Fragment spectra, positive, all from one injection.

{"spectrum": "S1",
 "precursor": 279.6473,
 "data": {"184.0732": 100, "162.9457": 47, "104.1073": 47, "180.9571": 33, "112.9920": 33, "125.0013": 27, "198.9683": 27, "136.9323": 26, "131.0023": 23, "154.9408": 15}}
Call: No confident formula. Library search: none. tR 6.9 min.

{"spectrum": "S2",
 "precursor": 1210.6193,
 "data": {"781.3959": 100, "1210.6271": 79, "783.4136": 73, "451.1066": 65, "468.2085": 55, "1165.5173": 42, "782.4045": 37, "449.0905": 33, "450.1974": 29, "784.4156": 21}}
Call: Best ion formula, uncertain: C57H96NO26+. tR 4.9 min.
Peaks: m/z 1210.6271 C57H96NO26+ (precursor) | m/z 782.4045 C32H64NO20+ | m/z 468.2085 C19H34NO12+ | m/z 451.1066 C27H17NO6+• | m/z 450.1974 C19H32NO11+ | m/z 449.0905 C27H15NO6+•

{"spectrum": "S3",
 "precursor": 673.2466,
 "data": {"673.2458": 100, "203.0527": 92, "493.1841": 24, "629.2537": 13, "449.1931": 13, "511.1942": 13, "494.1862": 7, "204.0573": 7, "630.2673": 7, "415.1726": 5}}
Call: [M+Na]+ of C32H42O14; a weak lead is CC1(C)OC2CC(=O)OCC23C1CC(=O)C1(C)C3CCC(C)(C(OC2OC(CO)C(O)C(O)C2O)c2ccoc2)C12OC2C(=O)O or something close to it. tR 3.9 min.
Candidates for C32H42O14 [M+Na]+, with the chance of each: 55% CC1(C)OC2CC(=O)OCC23C1CC(=O)C1(C)C3CCC(C)(C(OC2OC(CO)C(O)C(O)C2O)c2ccoc2)C12OC2C(=O)O | 5% Ichangin 4-glucoside, CC(C)(O)C1CC(=O)C2(C)C(CCC3(C)C(c4ccoc4)OC(=O)C4OC432)C12COC(=O)CC2OC1OC(CO)C(O)C(O)C1O | 40% not listed
Peaks: m/z 673.2458 C32H42NaO14+ (precursor) | m/z 511.1942 C26H32NaO9+ | m/z 493.1841 C26H30NaO8+ | m/z 449.1931 C25H30NaO6+ | m/z 415.1726 C21H28NaO7+ | m/z 203.0527 C6H12NaO6+

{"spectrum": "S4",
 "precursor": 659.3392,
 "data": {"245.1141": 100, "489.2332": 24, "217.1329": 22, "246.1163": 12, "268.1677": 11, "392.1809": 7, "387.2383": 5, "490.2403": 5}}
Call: Likely CC(NC(=O)C(N)C(C)C)C(=O)N1CCCC1C(=O)NC(Cc1ccccc1)C(=O)N1CCCC1C(=O)NC(CCC(=O)O)C(=O)O or a close isomer (C32H46N6O9, [M+H]+). Likely class: Carboxylic acids and derivatives. tR 3.8 min.
Candidates for C32H46N6O9 [M+H]+, with the chance of each: 80% CC(NC(=O)C(N)C(C)C)C(=O)N1CCCC1C(=O)NC(Cc1ccccc1)C(=O)N1CCCC1C(=O)NC(CCC(=O)O)C(=O)O | 20% not listed
Peaks: m/z 387.2383 C20H35O7+ | m/z 268.1677 C15H24O4+•

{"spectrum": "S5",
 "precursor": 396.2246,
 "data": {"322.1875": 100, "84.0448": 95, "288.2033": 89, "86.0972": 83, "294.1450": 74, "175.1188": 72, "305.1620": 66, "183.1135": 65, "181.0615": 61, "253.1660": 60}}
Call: Losses from the precursor: C3H9NO2 to 305.1620. Small ions: 84.0448 C4H6NO+. Possible markers: 84.0448 (glutamate or glutamine fragment). No confident formula. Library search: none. tR 4.2 min.

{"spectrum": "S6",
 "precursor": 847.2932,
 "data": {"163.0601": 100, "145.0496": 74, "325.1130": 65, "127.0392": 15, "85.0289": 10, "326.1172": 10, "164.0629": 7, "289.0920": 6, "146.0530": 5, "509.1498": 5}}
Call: Small ions: 145.0496 C6H9O4+, 127.0392 C6H7O3+, 85.0289 C4H5O2+. No confident formula. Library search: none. tR 0.3 min.

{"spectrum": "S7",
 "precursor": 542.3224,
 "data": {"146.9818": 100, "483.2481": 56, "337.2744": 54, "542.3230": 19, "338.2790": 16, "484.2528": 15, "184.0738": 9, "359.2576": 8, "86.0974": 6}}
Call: Ion C26H50NNaO7P+, likely [M+Na]+ of C26H50NO7P; structure open. tR 6.8 min.
Peaks: m/z 542.3230 C26H50NNaO7P+ (precursor) | m/z 483.2481 C23H41NaO7P+ | m/z 359.2576 C23H35O3+ | m/z 337.2744 C21H37O3+ | m/z 146.9818 C2H5NaO4P+ | m/z 86.0974 C5H12N+

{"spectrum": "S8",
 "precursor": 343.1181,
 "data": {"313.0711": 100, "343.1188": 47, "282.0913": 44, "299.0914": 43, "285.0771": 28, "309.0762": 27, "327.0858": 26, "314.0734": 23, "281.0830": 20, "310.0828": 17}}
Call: Ion C19H19O6+, likely [M+H]+ of C19H18O6; structure open. This scan alone may not settle the call. tR 5.9 min.
Candidates for C19H18O6 [M+H]+, with the chance of each: 10% zapotin, COc1cccc(OC)c1-c1cc(=O)c2c(OC)c(OC)ccc2o1 | 90% not listed
Peaks: m/z 343.1188 C19H19O6+ (precursor) | m/z 327.0858 C18H15O6+ | m/z 313.0711 C17H13O6+ | m/z 309.0762 C18H13O5+ | m/z 299.0914 C17H15O5+ | m/z 285.0771 C16H13O5+

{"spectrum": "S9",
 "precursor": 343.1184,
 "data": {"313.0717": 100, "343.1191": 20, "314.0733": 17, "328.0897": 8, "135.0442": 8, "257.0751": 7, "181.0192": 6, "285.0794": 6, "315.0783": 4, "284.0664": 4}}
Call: Tentative formulas, best first: C19H19O6+ 0.53. Top candidate: [M+H]+ of C19H18O6. Assuming C19H19O6+: assigned ions: 313.0717 C17H13O6+, 135.0442 C8H7O2+. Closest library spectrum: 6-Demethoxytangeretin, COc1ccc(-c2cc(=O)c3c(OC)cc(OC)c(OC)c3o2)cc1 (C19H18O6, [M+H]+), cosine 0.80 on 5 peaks; too weak to name it. tR 5.6 min.

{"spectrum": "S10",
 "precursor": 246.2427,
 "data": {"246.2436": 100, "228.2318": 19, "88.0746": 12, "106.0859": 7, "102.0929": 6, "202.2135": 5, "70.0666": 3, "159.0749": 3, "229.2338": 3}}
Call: The ion is C14H32NO2+. This scan alone may not settle the call. tR 5.1 min.

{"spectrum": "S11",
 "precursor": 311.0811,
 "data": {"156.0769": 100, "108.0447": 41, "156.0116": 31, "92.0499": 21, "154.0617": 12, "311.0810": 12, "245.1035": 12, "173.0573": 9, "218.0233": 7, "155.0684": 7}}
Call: Likely Sulfadimethoxine, COc1cc(NS(=O)(=O)c2ccc(N)cc2)nc(OC)n1 (C12H14N4O4S, [M+H]+). Likely class: Benzene and substituted derivatives. tR 4.5 min.
Candidates for C12H14N4O4S [M+H]+, with the chance of each: 79% Sulfadimethoxine, COc1cc(NS(=O)(=O)c2ccc(N)cc2)nc(OC)n1 | 9% sulphamoprine, COc1cc(OC)nc(NS(=O)(=O)c2ccc(N)cc2)n1 | 5% Sulfadoxine, COc1ncnc(NS(=O)(=O)c2ccc(N)cc2)c1OC | 7% not listed
Peaks: m/z 311.0810 C12H15N4O4S+ (precursor) | m/z 245.1035 C12H13N4O2+ | m/z 218.0233 C6H8N3O4S+ (piece *S(=O)(=O)Nc1cc(OC)nc(OC)n1) | m/z 156.0769 C6H10N3O2+ (piece *Nc1cc(OC)nc(OC)n1) | m/z 156.0116 C6H6NO2S+ (piece *S(=O)(=O)c1ccc(N)cc1) | m/z 154.0617 C6H8N3O2+ (piece *Nc1cc(OC)nc(OC)n1) | m/z 108.0447 C6H6NO+ | m/z 92.0499 C6H6N+ (piece *c1ccc(N)cc1)

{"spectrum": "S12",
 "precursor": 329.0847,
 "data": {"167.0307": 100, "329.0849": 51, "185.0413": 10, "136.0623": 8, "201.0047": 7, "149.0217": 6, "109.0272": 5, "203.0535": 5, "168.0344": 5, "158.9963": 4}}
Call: The ion is C12H18NaO9+. Another ion of the same compound would help confirm this. tR 0.4 min.

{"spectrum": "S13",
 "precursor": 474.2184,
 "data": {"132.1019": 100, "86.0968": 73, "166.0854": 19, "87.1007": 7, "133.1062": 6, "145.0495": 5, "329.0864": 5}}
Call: Small ions: 132.1019 C6H14NO2+, 86.0968 C5H12N+. Possible markers: 86.0968 (leucine or isoleucine immonium). No confident formula. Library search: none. tR 0.4 min.

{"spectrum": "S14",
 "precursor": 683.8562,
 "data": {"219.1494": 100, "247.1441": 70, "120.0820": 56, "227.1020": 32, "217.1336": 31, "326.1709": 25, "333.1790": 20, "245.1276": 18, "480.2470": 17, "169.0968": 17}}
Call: No confident formula. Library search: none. tR 4.6 min.

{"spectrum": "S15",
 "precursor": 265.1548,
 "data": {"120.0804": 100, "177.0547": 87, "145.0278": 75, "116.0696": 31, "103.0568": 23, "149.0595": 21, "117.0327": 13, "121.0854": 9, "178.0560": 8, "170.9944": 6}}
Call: [M+H]+ of C14H20N2O3; a weak lead is Phenamide, CC(C)(N)CC(=O)NC(Cc1ccccc1)C(=O)O or something close to it. Likely class: Carboxylic acids and derivatives. This scan alone may not settle the call. tR 3.0 min.
Peaks: m/z 177.0547 C10H9O3+ | m/z 149.0595 C9H9O2+ | m/z 145.0278 C9H5O2+ | m/z 120.0804 C8H10N+

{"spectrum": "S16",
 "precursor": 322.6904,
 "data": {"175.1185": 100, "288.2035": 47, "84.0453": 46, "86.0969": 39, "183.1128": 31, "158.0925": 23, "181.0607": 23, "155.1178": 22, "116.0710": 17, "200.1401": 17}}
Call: Small ions: 116.0710 C5H10NO2+, 86.0969 C5H12N+. Possible markers: 86.0969 (leucine or isoleucine immonium). No confident formula. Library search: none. tR 3.3 min.

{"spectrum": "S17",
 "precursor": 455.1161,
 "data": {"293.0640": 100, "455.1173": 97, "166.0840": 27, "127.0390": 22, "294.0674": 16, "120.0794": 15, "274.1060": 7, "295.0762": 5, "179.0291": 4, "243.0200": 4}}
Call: Losses from the precursor: C6H10O5 to 293.0640. Small ions: 127.0390 C6H7O3+. No confident formula. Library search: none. tR 0.7 min.

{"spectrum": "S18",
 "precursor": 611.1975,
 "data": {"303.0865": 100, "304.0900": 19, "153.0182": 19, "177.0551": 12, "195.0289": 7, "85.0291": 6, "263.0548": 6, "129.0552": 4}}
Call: [M+H]+ of C28H34O15; a weak lead is Hesperidin, COc1ccc(C2CC(=O)c3c(O)cc(OC4OC(COC5OC(C)C(O)C(O)C5O)C(O)C(O)C4O)cc3O2)cc1O or something close to it. Likely class: Flavonoids. tR 4.2 min.
Candidates for C28H34O15 [M+H]+, with the chance of each: 52% Hesperidin, COc1ccc(C2CC(=O)c3c(O)cc(OC4OC(COC5OC(C)C(O)C(O)C5O)C(O)C(O)C4O)cc3O2)cc1O | 15% Neohesperidin, COc1ccc(C2CC(=O)c3c(O)cc(OC4OC(CO)C(O)C(O)C4OC4OC(C)C(O)C(O)C4O)cc3O2)cc1O | 33% not listed
Peaks: m/z 303.0865 C16H15O6+ | m/z 263.0548 C13H11O6+ | m/z 195.0289 C9H7O5+ | m/z 177.0551 C10H9O3+ | m/z 153.0182 C7H5O4+ | m/z 129.0552 C6H9O3+ | m/z 85.0291 C4H5O2+

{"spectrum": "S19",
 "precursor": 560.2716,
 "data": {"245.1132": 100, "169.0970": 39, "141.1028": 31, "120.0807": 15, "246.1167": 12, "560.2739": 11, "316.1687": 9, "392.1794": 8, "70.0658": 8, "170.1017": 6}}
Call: Likely CC(N)C(=O)N1CCCC1C(=O)NC(Cc1ccccc1)C(=O)N1CCCC1C(=O)NC(CCC(=O)O)C(=O)O or a close isomer (C27H37N5O8, [M+H]+). tR 3.6 min.
Candidates for C27H37N5O8 [M+H]+, with the chance of each: 78% CC(N)C(=O)N1CCCC1C(=O)NC(Cc1ccccc1)C(=O)N1CCCC1C(=O)NC(CCC(=O)O)C(=O)O | 22% not listed
Peaks: m/z 560.2739 C27H38N5O8+ (precursor) | m/z 392.1794 C14H26N5O8+ | m/z 245.1132 C10H17N2O5+ | m/z 169.0970 C8H13N2O2+ | m/z 141.1028 C7H13N2O+ | m/z 120.0807 C8H10N+ | m/z 70.0658 C4H8N+

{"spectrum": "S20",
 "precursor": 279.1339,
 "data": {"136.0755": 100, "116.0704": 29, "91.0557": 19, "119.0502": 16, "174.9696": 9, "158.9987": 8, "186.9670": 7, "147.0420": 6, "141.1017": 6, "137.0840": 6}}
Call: Likely tyrosyl-proline, NC(Cc1ccc(O)cc1)C(=O)N1CCCC1C(=O)O or a close isomer (C14H18N2O4, [M+H]+). Likely class: Carboxylic acids and derivatives. This scan alone may not settle the call. tR 0.9 min.
Candidates for C14H18N2O4 [M+H]+, with the chance of each: 86% tyrosyl-proline, NC(Cc1ccc(O)cc1)C(=O)N1CCCC1C(=O)O | 14% not listed
Peaks: m/z 141.1017 C7H13N2O+ | m/z 136.0755 C8H10NO+ | m/z 119.0502 C8H7O+ | m/z 116.0704 C5H10NO2+

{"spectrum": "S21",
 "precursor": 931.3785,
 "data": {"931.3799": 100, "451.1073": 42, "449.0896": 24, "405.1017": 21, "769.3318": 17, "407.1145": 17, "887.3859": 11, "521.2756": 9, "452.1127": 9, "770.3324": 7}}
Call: Best ion formula, uncertain: C41H64NaO22+. tR 4.8 min.
Peaks: m/z 931.3799 C41H64NaO22+ (precursor) | m/z 521.2756 C28H41O9+ | m/z 451.1073 C15H24NaO14+ | m/z 449.0896 C15H22NaO14+ | m/z 407.1145 C23H19O7+ | m/z 405.1017 C14H22NaO12+

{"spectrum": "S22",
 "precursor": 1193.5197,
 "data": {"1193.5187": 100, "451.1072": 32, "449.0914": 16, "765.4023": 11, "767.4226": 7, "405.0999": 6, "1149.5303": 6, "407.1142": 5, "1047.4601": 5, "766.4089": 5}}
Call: Ion C53H86NaO28+, likely [M+Na]+ of C53H86O28; structure open. Likely class: Prenol lipids. Another ion of the same compound would help confirm this. tR 5.1 min.
Peaks: m/z 1193.5187 C53H86NaO28+ (precursor) | m/z 1149.5303 C52H86NaO26+ | m/z 1047.4601 C47H76NaO24+ | m/z 765.4023 C38H62NaO14+ | m/z 451.1072 C15H24NaO14+ | m/z 449.0914 C15H22NaO14+ | m/z 407.1142 C23H19O7+ | m/z 405.0999 C14H22NaO12+

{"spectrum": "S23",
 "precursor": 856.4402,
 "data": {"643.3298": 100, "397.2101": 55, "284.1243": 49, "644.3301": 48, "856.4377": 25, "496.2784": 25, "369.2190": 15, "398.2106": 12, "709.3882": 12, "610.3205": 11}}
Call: Ion C37H62N9O14+, likely [M+H]+ of C37H61N9O14; structure open. Likely class: Carboxylic acids and derivatives. tR 3.7 min.
Candidates for C37H61N9O14 [M+H]+, with the chance of each: 7% CCC(C)C(NC(=O)C(CCC(=O)O)NC(=O)CNC(=O)C1CCCN1C(=O)C(NC(=O)C(N)CC(N)=O)C(C)C)C(=O)NC(C(=O)NC(CCC(=O)O)C(=O)O)C(C)C (in silico) | 4% CC(C)CC(NC(=O)C(CCC(=O)O)NC(=O)CNC(=O)C1CCCN1C(=O)C(NC(=O)C(N)CC(N)=O)C(C)C)C(=O)NC(C(=O)NC(CCC(=O)O)C(=O)O)C(C)C (in silico) | 89% not listed
Peaks: m/z 856.4377 C37H62N9O14+ (precursor) | m/z 643.3298 C28H47N6O11+ | m/z 369.2190 C22H29N2O3+ | m/z 284.1243 C12H18N3O5+

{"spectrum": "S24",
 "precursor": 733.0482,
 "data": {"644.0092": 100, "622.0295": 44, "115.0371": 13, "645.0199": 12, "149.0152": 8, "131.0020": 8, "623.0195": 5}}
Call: Tentative formulas, best first: C21H27NaO25P+ 0.20. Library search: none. tR 2.4 min.

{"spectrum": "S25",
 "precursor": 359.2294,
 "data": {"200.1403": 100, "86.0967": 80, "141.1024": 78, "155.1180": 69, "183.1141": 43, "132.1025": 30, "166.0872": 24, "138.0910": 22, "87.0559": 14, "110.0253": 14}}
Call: Ion C16H31N4O5+, likely [M+H]+ of C16H30N4O5; structure open. Likely class: Polypeptides. tR 3.7 min.
Candidates for C16H30N4O5 [M+H]+, with the chance of each: 30% Asn-Leu-Leu, CC(C)CC(NC(=O)C(CC(C)C)NC(=O)C(N)CC(N)=O)C(=O)O | 70% not listed
Peaks: m/z 200.1403 C9H18N3O2+ | m/z 183.1141 C9H15N2O2+ | m/z 166.0872 C9H12NO2+ | m/z 155.1180 C8H15N2O+ | m/z 141.1024 C7H13N2O+ | m/z 138.0910 C8H12NO+ | m/z 132.1025 C6H14NO2+ | m/z 87.0559 C3H7N2O+ | m/z 86.0967 C5H12N+

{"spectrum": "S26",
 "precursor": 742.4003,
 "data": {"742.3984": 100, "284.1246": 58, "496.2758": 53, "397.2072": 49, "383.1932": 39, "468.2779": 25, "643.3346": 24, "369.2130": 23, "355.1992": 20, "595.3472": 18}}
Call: [M+H]+ of C33H55N7O12; a weak lead is CCC(C)C(NC(=O)C(CCC(=O)O)NC(=O)CNC(=O)C1CCCN1C(=O)C(N)C(C)C)C(=O)NC(C(=O)NC(CCC(=O)O)C(=O)O)C(C)C or something close to it. tR 3.6 min.
Candidates for C33H55N7O12 [M+H]+, with the chance of each: 60% CCC(C)C(NC(=O)C(CCC(=O)O)NC(=O)CNC(=O)C1CCCN1C(=O)C(N)C(C)C)C(=O)NC(C(=O)NC(CCC(=O)O)C(=O)O)C(C)C | 3% CC(C)CC(NC(=O)C(CCC(=O)O)NC(=O)CNC(=O)C1CCCN1C(=O)C(N)C(C)C)C(=O)NC(C(=O)NC(CCC(=O)O)C(=O)O)C(C)C (in silico) | 37% not listed
Peaks: m/z 742.3984 C33H56N7O12+ (precursor) | m/z 643.3346 C31H45N7O8+• | m/z 468.2779 C17H38N7O8+ | m/z 397.2072 C17H33O10+ | m/z 383.1932 C17H27N4O6+ | m/z 284.1246 C12H18N3O5+

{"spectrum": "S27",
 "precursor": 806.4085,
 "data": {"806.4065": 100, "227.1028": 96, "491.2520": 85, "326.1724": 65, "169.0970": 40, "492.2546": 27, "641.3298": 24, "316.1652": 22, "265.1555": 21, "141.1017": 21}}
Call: Likely CC(N)C(=O)N1CCCC1C(=O)NC(Cc1ccccc1)C(=O)N1CCCC1C(=O)NC(CCC(=O)O)C(=O)NC(C(=O)NC(Cc1ccccc1)C(=O)O)C(C)C or a close isomer (C41H55N7O10, [M+H]+). Likely class: Carboxylic acids and derivatives. tR 4.6 min.
Candidates for C41H55N7O10 [M+H]+, with the chance of each: 74% CC(N)C(=O)N1CCCC1C(=O)NC(Cc1ccccc1)C(=O)N1CCCC1C(=O)NC(CCC(=O)O)C(=O)NC(C(=O)NC(Cc1ccccc1)C(=O)O)C(C)C | 26% not listed
Peaks: m/z 806.4065 C41H56N7O10+ (precursor) | m/z 641.3298 C32H45N6O8+ | m/z 316.1652 C17H22N3O3+ | m/z 265.1555 C14H21N2O3+ | m/z 227.1028 C10H15N2O4+ | m/z 169.0970 C8H13N2O2+ | m/z 141.1017 C7H13N2O+

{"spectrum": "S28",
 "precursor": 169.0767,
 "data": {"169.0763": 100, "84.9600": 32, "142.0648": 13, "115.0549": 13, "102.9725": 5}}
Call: The ion is C11H9N2+. This scan alone may not settle the call. tR 3.3 min.

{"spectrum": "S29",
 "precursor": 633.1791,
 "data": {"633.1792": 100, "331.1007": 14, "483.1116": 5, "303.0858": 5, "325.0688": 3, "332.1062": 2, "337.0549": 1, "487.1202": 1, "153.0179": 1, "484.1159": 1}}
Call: Likely Neohesperidin, COc1ccc(C2CC(=O)c3c(O)cc(OC4OC(CO)C(O)C(O)C4OC4OC(C)C(O)C(O)C4O)cc3O2)cc1O or a close isomer (C28H34O15, [M+Na]+). Likely class: Flavonoids. tR 4.2 min.
Candidates for C28H34O15 [M+Na]+, with the chance of each: 9% Neohesperidin, COc1ccc(C2CC(=O)c3c(O)cc(OC4OC(CO)C(O)C(O)C4OC4OC(C)C(O)C(O)C4O)cc3O2)cc1O | 6% Hesperidin, COc1ccc(C2CC(=O)c3c(O)cc(OC4OC(COC5OC(C)C(O)C(O)C5O)C(O)C(O)C4O)cc3O2)cc1O | 6% COc1cc(C2CC(=O)c3c(O)cc(OC4OC(CO)C(O)C(O)C4OC4OC(C)C(O)C(O)C4O)cc3O2)ccc1O | 6% COc1ccc(C=CC(=O)c2c(O)cc(OC3OC(CO)C(O)C(O)C3OC3OC(C)C(O)C(O)C3O)cc2O)cc1O | 4% Clematin, COc1cc(C2CC(=O)c3c(O)cc(OC4OC(COC5OC(C)C(O)C(O)C5O)C(O)C(O)C4O)cc3O2)ccc1O | 69% not listed
Peaks: m/z 633.1792 C28H34NaO15+ (precursor) | m/z 487.1202 C22H24NaO11+ | m/z 483.1116 C19H24NaO13+ | m/z 337.0549 C15H13O9+ | m/z 331.1007 C12H20NaO9+ | m/z 325.0688 C16H14NaO6+ | m/z 303.0858 C16H15O6+ | m/z 153.0179 C7H5O4+

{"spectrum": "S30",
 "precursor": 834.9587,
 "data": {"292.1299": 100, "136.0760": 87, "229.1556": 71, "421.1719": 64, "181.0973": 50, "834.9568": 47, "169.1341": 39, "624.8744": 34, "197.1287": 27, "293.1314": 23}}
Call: Small ions: 169.1341 C9H17N2O+, 136.0760 C8H10NO+. Possible markers: 136.0760 (tyrosine immonium). No confident formula. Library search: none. tR 4.7 min.

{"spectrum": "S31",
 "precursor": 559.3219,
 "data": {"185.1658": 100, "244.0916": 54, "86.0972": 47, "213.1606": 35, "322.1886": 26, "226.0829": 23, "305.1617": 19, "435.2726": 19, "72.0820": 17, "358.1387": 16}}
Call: No confident formula. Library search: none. tR 4.4 min.

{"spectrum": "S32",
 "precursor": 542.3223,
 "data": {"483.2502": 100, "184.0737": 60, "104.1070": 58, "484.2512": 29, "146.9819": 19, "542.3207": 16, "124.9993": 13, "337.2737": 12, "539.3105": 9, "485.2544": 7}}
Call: Probably LPC 18:2, C26H50NO7P, as [M+Na]+. tR 6.9 min.
Peaks: m/z 483.2502 C23H41NaO7P+ | m/z 337.2737 C21H37O3+ | m/z 146.9819 C2H5NaO4P+ | m/z 104.1070 C5H14NO+

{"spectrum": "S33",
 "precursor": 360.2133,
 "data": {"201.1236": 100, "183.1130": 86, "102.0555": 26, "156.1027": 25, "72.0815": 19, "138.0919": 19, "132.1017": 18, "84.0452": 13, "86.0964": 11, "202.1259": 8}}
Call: [M+H]+ of C16H29N3O6; a weak lead is Glu-Val-Leu, CC(C)CC(NC(=O)C(NC(=O)C(N)CCC(=O)O)C(C)C)C(=O)O or something close to it. tR 3.1 min.
Candidates for C16H29N3O6 [M+H]+, with the chance of each: 32% Glu-Val-Leu, CC(C)CC(NC(=O)C(NC(=O)C(N)CCC(=O)O)C(C)C)C(=O)O | 11% Glu-Val-Ile, CCC(C)C(NC(=O)C(NC(=O)C(N)CCC(=O)O)C(C)C)C(=O)O | 57% not listed
Peaks: m/z 201.1236 C9H17N2O3+ | m/z 183.1130 C9H15N2O2+ | m/z 156.1027 C8H14NO2+ | m/z 138.0919 C8H12NO+ | m/z 132.1017 C6H14NO2+ | m/z 102.0555 C4H8NO2+ | m/z 86.0964 C5H12N+ | m/z 84.0452 C4H6NO+ | m/z 72.0815 C4H10N+

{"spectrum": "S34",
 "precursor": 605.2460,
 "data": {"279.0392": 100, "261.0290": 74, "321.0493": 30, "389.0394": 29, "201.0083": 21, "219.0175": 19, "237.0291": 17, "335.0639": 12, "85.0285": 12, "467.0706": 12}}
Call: Small ions: 85.0285 C4H5O2+. No confident formula. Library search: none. tR 5.1 min.

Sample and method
Source given for the study: food metagenome
Instrument: maXis
Preparation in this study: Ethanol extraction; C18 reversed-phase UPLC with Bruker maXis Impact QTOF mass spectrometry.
Sample metadata: extract: ethanol; method: C18 RP-UPLC, Bruker maXis Impact QTOF; material: food
Dataset: ONR - Human Diet - QTOF
Accession: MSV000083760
